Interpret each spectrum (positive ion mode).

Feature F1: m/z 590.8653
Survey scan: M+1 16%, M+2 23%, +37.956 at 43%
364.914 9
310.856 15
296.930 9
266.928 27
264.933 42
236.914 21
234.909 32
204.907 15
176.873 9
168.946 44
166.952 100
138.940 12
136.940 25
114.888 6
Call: Likely inorganic or metal-containing ion. Observed at 4.0 min.

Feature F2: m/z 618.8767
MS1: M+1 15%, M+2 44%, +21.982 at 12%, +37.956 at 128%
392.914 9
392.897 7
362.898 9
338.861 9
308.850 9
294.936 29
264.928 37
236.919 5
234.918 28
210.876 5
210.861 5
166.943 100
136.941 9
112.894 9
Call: Likely inorganic or metal-containing ion. Observed at 4.0 min.

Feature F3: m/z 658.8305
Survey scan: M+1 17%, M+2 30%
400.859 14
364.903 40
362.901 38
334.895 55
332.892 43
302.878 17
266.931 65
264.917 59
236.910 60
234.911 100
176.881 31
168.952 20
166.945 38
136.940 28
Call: Likely inorganic or metal-containing ion. Observed at 4.0 min.

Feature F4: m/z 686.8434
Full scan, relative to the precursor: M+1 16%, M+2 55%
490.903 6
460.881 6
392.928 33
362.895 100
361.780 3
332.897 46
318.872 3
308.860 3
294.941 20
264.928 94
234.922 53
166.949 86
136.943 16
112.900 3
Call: Likely inorganic or metal-containing ion. Observed at 4.0 min.

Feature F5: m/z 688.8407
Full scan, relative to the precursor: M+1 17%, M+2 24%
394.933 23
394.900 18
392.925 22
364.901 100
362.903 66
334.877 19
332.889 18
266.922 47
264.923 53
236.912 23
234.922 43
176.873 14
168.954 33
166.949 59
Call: Likely inorganic or metal-containing ion. Observed at 4.0 min.

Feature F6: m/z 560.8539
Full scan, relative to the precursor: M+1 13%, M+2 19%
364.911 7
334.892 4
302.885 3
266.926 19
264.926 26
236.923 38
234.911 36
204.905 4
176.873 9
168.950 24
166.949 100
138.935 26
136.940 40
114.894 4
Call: Likely inorganic or metal-containing ion. Observed at 4.0 min.

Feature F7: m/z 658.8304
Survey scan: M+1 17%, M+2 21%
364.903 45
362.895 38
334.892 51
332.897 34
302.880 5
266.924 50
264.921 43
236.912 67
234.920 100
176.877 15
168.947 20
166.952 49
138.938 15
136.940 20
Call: Likely inorganic or metal-containing ion. Observed at 4.0 min.

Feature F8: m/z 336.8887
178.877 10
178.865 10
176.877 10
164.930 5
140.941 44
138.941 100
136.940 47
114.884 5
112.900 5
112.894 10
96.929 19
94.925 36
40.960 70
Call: Likely inorganic or metal-containing ion. Observed at 4.0 min.

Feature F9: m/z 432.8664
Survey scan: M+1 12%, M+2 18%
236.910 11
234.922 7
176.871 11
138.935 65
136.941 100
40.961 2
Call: Likely inorganic or metal-containing ion. Observed at 4.0 min.

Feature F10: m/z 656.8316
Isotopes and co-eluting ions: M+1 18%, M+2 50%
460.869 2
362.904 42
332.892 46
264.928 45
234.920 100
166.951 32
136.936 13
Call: Likely inorganic or metal-containing ion. Observed at 4.0 min.

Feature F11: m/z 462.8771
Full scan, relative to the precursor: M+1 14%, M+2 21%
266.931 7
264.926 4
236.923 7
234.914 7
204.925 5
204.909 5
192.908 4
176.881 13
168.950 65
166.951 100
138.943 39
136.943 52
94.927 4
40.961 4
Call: Likely inorganic or metal-containing ion. Observed at 4.0 min.

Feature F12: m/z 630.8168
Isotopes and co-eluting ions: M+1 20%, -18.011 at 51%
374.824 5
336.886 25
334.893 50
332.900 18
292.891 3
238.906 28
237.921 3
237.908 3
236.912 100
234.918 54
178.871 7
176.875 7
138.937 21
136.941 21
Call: Likely inorganic or metal-containing ion. Observed at 4.0 min.

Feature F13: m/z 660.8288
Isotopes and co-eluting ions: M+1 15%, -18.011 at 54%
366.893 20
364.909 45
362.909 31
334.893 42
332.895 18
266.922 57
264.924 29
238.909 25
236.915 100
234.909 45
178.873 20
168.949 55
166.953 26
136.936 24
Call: Likely inorganic or metal-containing ion. Observed at 4.0 min.

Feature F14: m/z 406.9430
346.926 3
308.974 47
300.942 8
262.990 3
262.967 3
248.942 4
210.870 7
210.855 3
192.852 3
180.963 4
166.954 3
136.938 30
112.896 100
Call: Likely inorganic or metal-containing ion. The spectrum may be mixed. Observed at 4.0 min.

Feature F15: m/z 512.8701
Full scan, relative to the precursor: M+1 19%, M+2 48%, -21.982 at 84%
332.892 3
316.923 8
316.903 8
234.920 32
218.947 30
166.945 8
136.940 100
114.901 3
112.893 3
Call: Likely inorganic or metal-containing ion. Observed at 4.0 min.

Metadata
Organism or sample type: Homo sapiens
Acquired on: ABI Sciex 6600 TripleTOF
Genotype: circLARP2 knockout
Strain: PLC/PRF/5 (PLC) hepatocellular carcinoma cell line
Material: Cultured cells
This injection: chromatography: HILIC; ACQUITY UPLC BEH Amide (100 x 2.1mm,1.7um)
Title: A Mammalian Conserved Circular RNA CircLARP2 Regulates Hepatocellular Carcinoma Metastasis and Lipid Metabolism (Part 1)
